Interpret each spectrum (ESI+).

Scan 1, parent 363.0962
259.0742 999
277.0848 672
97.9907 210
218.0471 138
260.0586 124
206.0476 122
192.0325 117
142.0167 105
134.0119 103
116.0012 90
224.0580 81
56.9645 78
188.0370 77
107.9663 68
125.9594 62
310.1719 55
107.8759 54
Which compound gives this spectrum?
Probably not a sample metabolite as such: calcium adduct ion, CaC14H19N4O5+. RT 478 s.

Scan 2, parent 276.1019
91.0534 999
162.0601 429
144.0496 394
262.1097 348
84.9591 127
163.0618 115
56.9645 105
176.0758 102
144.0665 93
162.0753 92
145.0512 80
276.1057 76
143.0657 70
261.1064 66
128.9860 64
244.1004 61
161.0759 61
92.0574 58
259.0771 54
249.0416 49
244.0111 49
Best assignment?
Fragments with one fitting formula: 162.0753 C6H12NO4+, 91.0534 C7H7+. RT 478 s.

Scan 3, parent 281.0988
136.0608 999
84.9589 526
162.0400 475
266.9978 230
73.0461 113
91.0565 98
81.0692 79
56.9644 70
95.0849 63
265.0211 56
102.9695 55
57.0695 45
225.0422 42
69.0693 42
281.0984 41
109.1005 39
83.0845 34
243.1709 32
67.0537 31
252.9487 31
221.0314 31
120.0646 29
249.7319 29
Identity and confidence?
Likely formula C10H12N6O4 ([M+H]+, ion C10H13N6O4+). A better scan would help confirm this. RT 480 s.
Structure candidates for C10H12N6O4 [M+H]+, most likely first: 3-hydroxy-2-(7H-purin-6-ylcarbamoylamino)butanoic acid, CC(O)C(NC(=O)Nc1ncnc2nc[nH]c12)C(=O)O 0.39; not listed 0.61

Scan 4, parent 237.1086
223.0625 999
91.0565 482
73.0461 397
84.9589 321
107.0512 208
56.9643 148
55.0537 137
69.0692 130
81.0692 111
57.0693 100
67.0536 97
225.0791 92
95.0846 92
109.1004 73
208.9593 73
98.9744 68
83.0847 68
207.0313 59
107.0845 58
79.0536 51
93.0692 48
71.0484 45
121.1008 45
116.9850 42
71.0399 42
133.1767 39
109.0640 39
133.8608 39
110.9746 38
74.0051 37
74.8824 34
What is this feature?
Reads as siloxane background ion. RT 482 s.

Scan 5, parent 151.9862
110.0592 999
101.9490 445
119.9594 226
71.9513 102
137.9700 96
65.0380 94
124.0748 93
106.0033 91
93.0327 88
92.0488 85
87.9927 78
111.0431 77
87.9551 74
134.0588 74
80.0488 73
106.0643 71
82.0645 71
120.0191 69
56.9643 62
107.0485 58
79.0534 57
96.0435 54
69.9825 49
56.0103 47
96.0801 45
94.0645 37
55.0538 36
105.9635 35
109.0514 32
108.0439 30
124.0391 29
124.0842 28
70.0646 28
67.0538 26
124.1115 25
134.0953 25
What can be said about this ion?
Neutral losses: CH4O to 119.9594. RT 483 s.

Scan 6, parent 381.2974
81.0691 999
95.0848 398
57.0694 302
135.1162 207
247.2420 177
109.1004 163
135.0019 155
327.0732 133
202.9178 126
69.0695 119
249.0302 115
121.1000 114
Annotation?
Tentatively the lipid MG 18:0 (C21H42O4, [M+Na]+). This ion alone may not settle the call. RT 483 s.

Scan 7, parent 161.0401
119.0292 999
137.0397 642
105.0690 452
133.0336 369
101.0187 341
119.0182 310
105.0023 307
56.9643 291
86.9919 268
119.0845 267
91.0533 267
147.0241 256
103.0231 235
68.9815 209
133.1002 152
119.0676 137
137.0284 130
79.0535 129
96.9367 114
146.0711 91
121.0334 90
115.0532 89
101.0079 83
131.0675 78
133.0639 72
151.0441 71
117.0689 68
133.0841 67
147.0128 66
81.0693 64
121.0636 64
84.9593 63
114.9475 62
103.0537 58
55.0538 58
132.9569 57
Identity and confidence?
Neutral losses: C2H2O to 119.0292, C2H4O2 to 101.0187. Fragments with one fitting formula: 115.0532 C9H7+, 103.0537 C8H7+. RT 489 s.

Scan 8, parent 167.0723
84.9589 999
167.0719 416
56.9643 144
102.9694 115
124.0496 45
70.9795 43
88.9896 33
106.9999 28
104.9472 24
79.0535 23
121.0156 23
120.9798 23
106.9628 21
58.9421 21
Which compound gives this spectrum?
Probably not a sample metabolite as such: calcium adduct ion, CaC6H13N3+. RT 489 s.

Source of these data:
Organism or sample type: Homo sapiens
Acquired on: Orbitrap Fusion Lumos
Extract: cold ethanol protein precipitation
Group: suite 2 material B
Method: C18 HSS T3, positive mode
Material: plasma (NIST RM 8231 suite)
Title: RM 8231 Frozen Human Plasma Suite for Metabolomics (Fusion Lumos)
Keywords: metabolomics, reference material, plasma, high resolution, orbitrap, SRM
